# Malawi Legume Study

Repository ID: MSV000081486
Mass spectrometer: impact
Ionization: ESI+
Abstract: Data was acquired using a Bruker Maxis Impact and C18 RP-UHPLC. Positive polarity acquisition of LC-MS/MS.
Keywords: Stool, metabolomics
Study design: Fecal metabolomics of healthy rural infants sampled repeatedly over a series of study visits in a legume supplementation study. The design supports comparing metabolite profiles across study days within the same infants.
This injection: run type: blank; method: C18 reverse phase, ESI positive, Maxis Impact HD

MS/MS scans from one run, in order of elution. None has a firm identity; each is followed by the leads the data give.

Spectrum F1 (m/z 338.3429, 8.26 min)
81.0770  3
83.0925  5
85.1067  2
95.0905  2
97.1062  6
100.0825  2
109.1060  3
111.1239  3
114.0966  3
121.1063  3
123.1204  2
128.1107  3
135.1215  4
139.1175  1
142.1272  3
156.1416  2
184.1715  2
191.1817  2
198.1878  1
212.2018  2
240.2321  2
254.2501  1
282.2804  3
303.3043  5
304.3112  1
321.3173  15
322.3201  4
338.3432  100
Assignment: A weak lead: FA 22:1 amide, C22H43NO, [M+H]+.

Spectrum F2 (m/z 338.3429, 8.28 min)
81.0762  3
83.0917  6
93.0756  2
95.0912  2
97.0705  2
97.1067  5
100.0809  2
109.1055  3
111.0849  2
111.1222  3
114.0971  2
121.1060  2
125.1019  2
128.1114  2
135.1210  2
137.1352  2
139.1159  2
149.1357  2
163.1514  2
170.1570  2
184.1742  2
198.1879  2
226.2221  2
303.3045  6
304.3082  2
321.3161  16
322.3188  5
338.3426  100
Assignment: Composition C22H44NO+; not identified further.

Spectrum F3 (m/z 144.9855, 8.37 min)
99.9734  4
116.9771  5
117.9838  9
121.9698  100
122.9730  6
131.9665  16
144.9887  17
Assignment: Reads as inorganic or metal-containing ion. (p = 0.80)

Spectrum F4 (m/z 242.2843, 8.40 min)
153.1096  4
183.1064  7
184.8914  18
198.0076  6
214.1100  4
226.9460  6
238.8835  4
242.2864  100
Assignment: Composition C16H36N+; not identified further.

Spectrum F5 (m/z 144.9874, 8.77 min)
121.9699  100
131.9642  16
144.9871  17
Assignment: Reads as inorganic or metal-containing ion. (p = 0.80)

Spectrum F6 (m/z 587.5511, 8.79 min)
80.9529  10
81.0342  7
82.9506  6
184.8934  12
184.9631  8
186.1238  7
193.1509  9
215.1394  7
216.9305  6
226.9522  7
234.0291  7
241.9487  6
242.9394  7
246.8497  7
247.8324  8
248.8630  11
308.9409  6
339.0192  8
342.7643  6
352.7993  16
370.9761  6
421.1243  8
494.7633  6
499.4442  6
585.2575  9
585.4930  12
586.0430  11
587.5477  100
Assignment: Best ion formula, uncertain: C36H72N2NaO2+. Another ion of the same compound would help confirm this.

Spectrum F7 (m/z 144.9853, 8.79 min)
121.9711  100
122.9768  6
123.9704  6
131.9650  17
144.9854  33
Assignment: Best ion formula, uncertain: C5H2N2NaS+. Much of the strong signal is not assigned to this ion.

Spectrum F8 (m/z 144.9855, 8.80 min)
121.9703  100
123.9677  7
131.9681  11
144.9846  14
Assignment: Reads as inorganic or metal-containing ion. This scan alone may not settle the call. (p = 0.76)

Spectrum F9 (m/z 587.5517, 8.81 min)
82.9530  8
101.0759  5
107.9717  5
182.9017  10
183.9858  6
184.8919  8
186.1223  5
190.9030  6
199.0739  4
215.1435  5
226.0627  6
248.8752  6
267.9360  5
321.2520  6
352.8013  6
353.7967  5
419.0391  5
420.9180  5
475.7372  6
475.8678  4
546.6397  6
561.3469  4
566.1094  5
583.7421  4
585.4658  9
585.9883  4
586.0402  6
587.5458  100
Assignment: Best ion formula, uncertain: C36H72N2NaO2+. Another ion of the same compound would help confirm this.

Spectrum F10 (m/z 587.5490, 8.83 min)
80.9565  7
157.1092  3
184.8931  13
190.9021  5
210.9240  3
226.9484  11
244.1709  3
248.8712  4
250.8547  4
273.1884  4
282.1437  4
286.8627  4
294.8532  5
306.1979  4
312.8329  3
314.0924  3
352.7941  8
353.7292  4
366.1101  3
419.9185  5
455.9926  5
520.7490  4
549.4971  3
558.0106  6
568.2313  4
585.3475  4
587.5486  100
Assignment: Best ion formula, uncertain: C36H72N2NaO2+. Another ion of the same compound would help confirm this.

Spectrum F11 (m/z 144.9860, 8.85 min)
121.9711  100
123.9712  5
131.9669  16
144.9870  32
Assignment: Reads as inorganic or metal-containing ion. (p = 0.80)

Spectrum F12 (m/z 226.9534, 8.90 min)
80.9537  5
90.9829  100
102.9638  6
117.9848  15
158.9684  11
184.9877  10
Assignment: Reads as inorganic or metal-containing ion. (p = 0.80)

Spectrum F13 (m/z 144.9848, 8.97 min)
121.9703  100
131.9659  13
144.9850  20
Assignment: Reads as chromium adduct ion (CrC2H7NO3+). (p = 0.86)

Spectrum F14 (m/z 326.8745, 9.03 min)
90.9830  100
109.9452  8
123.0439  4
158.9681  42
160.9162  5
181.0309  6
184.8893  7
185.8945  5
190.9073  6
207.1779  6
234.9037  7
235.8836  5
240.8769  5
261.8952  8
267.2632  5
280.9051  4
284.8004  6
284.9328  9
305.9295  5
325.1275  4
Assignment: Reads as salt cluster ion (C2H4O4Cl2F3Na3K+). This scan alone may not settle the call. (p = 0.92)

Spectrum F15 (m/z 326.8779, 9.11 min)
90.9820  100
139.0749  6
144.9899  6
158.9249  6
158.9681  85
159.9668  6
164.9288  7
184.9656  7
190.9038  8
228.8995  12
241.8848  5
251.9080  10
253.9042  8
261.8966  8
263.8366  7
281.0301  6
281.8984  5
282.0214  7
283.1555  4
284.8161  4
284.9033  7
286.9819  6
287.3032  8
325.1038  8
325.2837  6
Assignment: Reads as inorganic or metal-containing ion. (p = 0.80)
